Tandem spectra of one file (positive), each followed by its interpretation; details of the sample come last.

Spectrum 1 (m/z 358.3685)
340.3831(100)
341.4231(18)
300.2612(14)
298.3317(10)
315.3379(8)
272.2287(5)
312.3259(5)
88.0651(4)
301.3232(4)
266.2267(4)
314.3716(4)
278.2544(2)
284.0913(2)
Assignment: Composition C22H48NO2+; not identified further. A better scan would help confirm this. Much of the strong signal is not assigned to this ion. Eluted at 17.7 min.

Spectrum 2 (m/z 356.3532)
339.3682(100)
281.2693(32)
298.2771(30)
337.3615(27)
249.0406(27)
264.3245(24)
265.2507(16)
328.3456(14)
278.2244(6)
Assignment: Ion formula probably C22H46NO2+. Much of the strong signal is not assigned to this ion. Eluted at 17.7 min.

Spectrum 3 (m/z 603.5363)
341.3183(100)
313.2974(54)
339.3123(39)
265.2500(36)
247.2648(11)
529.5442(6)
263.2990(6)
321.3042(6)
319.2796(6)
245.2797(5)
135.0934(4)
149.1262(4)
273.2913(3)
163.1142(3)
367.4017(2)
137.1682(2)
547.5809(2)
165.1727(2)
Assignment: Ion formula probably C39H71O4+. A better scan would help confirm this. Eluted at 17.7 min.

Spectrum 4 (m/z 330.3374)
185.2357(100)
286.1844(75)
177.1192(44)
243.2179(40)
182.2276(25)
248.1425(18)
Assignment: Ion formula probably C20H44NO2+. Much of the strong signal is not assigned to this ion. Eluted at 17.8 min.

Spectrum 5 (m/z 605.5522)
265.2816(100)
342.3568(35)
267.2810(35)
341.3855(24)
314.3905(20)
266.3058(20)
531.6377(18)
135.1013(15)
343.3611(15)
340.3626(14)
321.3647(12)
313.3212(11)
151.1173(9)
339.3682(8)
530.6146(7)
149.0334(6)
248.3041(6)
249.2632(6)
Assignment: Ion formula probably C39H73O4+. A better scan would help confirm this. Much of the strong signal is not assigned to this ion. Eluted at 17.8 min.

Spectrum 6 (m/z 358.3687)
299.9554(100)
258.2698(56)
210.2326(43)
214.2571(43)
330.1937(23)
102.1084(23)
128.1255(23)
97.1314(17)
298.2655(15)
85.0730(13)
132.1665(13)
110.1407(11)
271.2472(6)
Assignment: Ion formula probably C22H48NO2+. Much of the strong signal is not assigned to this ion. Eluted at 17.8 min.

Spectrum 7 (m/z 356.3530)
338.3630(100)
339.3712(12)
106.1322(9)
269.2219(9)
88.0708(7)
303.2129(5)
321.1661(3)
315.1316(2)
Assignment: Ion formula probably C22H46NO2+. Much of the strong signal is not assigned to this ion. Eluted at 17.9 min.

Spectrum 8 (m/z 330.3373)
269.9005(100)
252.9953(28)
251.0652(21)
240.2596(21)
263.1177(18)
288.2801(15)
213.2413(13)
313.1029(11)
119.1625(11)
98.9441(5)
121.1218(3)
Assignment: Ion formula probably C20H44NO2+. Much of the strong signal is not assigned to this ion. Eluted at 17.9 min.

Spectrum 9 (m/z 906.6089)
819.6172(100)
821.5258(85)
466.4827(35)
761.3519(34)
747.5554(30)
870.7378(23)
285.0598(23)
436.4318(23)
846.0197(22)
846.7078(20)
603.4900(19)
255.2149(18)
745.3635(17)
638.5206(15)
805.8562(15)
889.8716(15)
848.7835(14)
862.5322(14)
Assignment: Ion formula probably C47H89NO13P+. A better scan would help confirm this. Eluted at 18.0 min.

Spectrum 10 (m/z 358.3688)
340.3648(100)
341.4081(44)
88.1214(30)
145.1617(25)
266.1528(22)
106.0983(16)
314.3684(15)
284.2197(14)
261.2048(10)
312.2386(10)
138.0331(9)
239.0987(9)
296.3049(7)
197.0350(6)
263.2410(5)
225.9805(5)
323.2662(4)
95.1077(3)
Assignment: Composition C22H48NO2+; not identified further. A better scan would help confirm this. Eluted at 18.0 min.

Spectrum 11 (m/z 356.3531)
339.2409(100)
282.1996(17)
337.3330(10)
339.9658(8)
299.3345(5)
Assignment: Composition C22H46NO2+; not identified further. Much of the strong signal is not assigned to this ion. Eluted at 18.0 min.

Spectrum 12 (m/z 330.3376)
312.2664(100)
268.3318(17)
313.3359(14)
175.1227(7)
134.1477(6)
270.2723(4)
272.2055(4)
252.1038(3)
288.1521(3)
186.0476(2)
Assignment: Ion formula probably C20H44NO2+. Much of the strong signal is not assigned to this ion. Eluted at 18.1 min.

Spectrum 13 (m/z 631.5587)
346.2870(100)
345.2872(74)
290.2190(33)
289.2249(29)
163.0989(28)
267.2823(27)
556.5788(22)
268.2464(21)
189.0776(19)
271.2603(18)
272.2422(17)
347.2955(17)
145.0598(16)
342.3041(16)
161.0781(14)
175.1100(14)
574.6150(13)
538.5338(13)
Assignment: No formula scored well. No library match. Eluted at 18.1 min.

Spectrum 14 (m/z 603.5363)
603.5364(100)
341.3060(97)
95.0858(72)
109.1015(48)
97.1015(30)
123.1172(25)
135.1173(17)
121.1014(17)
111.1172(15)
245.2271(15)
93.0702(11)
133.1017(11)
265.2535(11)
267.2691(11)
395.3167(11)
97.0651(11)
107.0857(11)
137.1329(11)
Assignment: C39H71O4+; most likely C39H72O5 as [M+H-H2O]+. No structure assigned. Class: Glycerolipids. (p = 0.88). Eluted at 18.2 min.
Peak formulas, by exact mass: 93.0702 = C7H9+; 95.0858 = C7H11+; 97.0651 = C6H9O+; 97.1015 = C7H13+; 107.0857 = C8H11+; 109.1015 = C8H13+; 111.1172 = C8H15+; 121.1014 = C9H13+; 123.1172 = C9H15+; 133.1017 = C10H13+; 135.1173 = C10H15+; 137.1329 = C10H17+; 245.2271 = C18H29+; 265.2535 = C18H33O+; 267.2691 = C18H35O+; 341.3060 = C21H41O3+; 395.3167 = C24H43O4+; 603.5364 = precursor

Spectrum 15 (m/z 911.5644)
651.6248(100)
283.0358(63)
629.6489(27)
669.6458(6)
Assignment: Ion formula probably C47H85NaO13P+. A better scan would help confirm this. Eluted at 18.2 min.

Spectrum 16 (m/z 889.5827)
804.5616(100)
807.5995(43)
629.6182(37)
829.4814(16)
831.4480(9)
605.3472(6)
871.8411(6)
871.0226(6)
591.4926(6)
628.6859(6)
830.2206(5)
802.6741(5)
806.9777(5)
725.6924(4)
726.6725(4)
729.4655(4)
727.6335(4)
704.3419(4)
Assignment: Ion formula probably C47H86O13P+. A better scan would help confirm this. Eluted at 18.2 min.

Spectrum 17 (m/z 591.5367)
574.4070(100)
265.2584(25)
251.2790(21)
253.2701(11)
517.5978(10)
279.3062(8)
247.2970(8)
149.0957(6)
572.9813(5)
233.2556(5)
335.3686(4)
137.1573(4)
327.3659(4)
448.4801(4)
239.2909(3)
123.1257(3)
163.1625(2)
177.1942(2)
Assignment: Ion formula probably C38H71O4+. Much of the strong signal is not assigned to this ion. Eluted at 18.3 min.

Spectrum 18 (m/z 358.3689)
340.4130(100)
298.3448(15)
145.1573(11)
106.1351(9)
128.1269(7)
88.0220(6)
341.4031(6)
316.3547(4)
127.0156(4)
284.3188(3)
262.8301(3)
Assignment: Composition C22H48NO2+; not identified further. A better scan would help confirm this. Eluted at 18.3 min.

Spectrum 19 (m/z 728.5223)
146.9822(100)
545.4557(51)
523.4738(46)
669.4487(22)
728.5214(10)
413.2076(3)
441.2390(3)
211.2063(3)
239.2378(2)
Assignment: C38H76NNaO8P+; most likely C38H76NO8P as [M+Na]+. No structure assigned. Class: Glycerophospholipids. (p = 0.90). Eluted at 18.3 min.
Peak formulas, by exact mass: 146.9822 = C2H5NaO4P+; 523.4738 = C33H63O4+; 545.4557 = C33H62NaO4+; 669.4487 = C35H67NaO8P+; 728.5214 = precursor

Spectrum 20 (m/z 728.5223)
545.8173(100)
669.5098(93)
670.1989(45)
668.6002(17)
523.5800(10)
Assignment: Composition C38H76NNaO8P+; not identified further. A better scan would help confirm this. Much of the strong signal is not assigned to this ion. Eluted at 18.3 min.

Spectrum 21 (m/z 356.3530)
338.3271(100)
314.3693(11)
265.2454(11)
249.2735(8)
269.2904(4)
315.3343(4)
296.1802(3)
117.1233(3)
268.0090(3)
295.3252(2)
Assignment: Ion formula probably C22H46NO2+. Much of the strong signal is not assigned to this ion. Eluted at 18.3 min.

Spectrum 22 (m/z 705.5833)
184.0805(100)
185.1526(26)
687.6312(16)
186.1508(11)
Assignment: Ion formula probably C47H77O4+. A better scan would help confirm this. Much of the strong signal is not assigned to this ion. Eluted at 18.4 min.

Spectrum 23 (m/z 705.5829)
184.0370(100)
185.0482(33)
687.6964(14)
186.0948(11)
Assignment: Ion formula probably C47H77O4+. A better scan would help confirm this. Much of the strong signal is not assigned to this ion. Eluted at 18.6 min.

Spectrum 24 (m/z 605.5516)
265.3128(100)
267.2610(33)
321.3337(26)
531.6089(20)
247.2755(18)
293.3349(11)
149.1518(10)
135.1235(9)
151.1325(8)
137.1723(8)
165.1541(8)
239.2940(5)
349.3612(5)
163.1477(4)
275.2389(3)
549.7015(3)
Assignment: Ion formula probably C39H73O4+. A better scan would help confirm this. Much of the strong signal is not assigned to this ion. Eluted at 18.8 min.

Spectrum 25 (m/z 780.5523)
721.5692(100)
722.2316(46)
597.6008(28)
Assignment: Composition C42H80NNaO8P+; not identified further. A better scan would help confirm this. Much of the strong signal is not assigned to this ion. Eluted at 18.8 min.

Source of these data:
Species: Homo sapiens
Mass spectrometer: LTQ Orbitrap Velos
Study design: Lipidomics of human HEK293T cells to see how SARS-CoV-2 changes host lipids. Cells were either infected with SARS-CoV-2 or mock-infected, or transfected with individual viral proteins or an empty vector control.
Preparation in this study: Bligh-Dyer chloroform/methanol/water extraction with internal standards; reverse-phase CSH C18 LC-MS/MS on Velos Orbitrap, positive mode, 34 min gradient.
Sample: time: 48 h; strain: HEK293T; material: cells; treatment: viral protein NSP2 plasmid
Project: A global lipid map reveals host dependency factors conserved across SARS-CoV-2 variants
